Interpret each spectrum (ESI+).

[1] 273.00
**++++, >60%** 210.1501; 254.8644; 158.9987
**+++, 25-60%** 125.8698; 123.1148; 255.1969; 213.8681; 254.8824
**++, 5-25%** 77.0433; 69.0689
Reads as inorganic or metal-containing ion. This scan alone may not settle the call. Observed at 818 s.

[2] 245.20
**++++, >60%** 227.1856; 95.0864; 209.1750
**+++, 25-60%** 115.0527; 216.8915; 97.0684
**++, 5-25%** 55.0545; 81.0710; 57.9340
Reads as inorganic or metal-containing ion. This scan alone may not settle the call. Observed at 815 s.

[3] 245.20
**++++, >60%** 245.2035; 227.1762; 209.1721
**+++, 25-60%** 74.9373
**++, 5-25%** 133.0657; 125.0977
Reads as inorganic or metal-containing ion. This scan alone may not settle the call. Observed at 818 s.

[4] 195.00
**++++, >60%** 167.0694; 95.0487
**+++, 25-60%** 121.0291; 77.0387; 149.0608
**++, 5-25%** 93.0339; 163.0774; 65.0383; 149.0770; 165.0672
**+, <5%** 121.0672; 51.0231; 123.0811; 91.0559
No formula scored well. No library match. Observed at 818 s.

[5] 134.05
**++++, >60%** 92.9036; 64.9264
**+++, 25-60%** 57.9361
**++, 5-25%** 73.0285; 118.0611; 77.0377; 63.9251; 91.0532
Reads as inorganic or metal-containing ion. Observed at 817 s.

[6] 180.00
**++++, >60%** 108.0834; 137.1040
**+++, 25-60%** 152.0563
Reads as inorganic or metal-containing ion. This scan alone may not settle the call. Observed at 818 s.

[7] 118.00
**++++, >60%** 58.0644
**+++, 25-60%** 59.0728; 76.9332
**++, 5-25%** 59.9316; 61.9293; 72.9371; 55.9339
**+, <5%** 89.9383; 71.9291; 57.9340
Reads as inorganic or metal-containing ion. This scan alone may not settle the call. Observed at 815 s.

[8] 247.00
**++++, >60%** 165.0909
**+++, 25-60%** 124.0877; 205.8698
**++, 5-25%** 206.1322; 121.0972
Reads as inorganic or metal-containing ion. This scan alone may not settle the call. Observed at 818 s.

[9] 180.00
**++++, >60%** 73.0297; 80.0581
Reads as inorganic or metal-containing ion. This scan alone may not settle the call. Observed at 815 s.

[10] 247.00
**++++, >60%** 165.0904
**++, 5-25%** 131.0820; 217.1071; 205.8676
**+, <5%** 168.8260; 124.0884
Reads as inorganic or metal-containing ion. This scan alone may not settle the call. Observed at 816 s.

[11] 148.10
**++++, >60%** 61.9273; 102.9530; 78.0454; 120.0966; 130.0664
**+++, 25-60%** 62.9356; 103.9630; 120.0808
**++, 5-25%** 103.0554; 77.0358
Reads as inorganic or metal-containing ion. Observed at 819 s.

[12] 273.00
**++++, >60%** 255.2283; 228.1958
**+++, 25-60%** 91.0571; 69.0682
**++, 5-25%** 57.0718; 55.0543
Reads as inorganic or metal-containing ion. This scan alone may not settle the call. Observed at 816 s.

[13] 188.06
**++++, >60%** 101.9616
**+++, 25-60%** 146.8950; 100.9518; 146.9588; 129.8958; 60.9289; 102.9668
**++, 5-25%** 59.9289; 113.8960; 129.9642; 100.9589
Reads as inorganic or metal-containing ion. Observed at 819 s.

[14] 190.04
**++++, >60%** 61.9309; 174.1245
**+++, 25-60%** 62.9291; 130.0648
Reads as inorganic or metal-containing ion. This scan alone may not settle the call. Observed at 816 s.

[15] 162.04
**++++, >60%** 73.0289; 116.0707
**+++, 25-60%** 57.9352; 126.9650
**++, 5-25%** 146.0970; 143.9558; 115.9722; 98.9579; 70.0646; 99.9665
No formula scored well. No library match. Observed at 816 s.

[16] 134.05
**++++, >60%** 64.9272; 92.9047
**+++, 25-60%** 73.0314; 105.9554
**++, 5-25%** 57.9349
Reads as inorganic or metal-containing ion. Observed at 819 s.

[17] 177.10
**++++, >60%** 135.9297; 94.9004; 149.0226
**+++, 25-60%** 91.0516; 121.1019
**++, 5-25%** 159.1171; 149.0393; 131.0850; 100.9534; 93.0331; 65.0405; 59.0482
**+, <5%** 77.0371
No formula scored well. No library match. Observed at 817 s.

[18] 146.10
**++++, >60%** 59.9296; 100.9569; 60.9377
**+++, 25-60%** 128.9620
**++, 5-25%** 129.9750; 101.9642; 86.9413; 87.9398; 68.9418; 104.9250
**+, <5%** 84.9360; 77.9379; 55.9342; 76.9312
Reads as inorganic or metal-containing ion. Observed at 817 s.

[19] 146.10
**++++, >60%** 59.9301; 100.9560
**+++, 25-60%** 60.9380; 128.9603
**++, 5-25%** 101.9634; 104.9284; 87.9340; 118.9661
Reads as inorganic or metal-containing ion. Observed at 814 s.

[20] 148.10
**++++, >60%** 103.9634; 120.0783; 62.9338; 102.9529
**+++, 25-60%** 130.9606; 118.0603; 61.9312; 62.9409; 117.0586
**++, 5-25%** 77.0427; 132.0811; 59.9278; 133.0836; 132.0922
Reads as inorganic or metal-containing ion. This scan alone may not settle the call. Observed at 817 s.

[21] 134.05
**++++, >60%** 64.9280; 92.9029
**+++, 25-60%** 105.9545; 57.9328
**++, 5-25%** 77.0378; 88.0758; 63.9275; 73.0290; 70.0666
Reads as inorganic or metal-containing ion. Observed at 814 s.

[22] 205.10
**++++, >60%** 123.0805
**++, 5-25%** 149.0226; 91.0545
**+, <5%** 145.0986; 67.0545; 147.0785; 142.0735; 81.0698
No formula scored well. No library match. Observed at 815 s.

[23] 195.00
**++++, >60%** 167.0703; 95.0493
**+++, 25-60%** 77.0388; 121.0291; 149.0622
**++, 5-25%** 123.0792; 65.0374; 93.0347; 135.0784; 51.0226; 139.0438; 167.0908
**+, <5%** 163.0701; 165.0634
No formula scored well. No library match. Observed at 815 s.

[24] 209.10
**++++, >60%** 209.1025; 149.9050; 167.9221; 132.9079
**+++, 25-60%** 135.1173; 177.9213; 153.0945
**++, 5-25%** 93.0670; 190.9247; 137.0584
Reads as inorganic or metal-containing ion. This scan alone may not settle the call. Observed at 815 s.

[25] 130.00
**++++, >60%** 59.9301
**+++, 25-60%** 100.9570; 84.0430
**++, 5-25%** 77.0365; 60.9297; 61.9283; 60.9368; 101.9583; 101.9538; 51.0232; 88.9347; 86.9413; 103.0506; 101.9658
Reads as inorganic or metal-containing ion. Observed at 815 s.

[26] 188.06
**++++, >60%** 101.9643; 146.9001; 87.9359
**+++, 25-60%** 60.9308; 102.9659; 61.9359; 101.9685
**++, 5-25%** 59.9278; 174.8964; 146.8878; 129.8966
Reads as inorganic or metal-containing ion. This scan alone may not settle the call. Observed at 816 s.

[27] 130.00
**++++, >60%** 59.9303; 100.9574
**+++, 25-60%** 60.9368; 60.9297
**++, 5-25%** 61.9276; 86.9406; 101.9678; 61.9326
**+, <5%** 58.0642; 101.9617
Reads as inorganic or metal-containing ion. Observed at 818 s.

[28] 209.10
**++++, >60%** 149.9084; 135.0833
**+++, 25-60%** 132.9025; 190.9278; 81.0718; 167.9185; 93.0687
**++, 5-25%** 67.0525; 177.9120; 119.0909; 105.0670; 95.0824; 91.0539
Reads as inorganic or metal-containing ion. This scan alone may not settle the call. Observed at 818 s.

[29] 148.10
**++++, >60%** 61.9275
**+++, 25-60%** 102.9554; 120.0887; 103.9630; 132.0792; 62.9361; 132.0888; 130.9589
Reads as inorganic or metal-containing ion. Observed at 814 s.

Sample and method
Instrument: ABI Sciex 5600 TripleTOF
Preparation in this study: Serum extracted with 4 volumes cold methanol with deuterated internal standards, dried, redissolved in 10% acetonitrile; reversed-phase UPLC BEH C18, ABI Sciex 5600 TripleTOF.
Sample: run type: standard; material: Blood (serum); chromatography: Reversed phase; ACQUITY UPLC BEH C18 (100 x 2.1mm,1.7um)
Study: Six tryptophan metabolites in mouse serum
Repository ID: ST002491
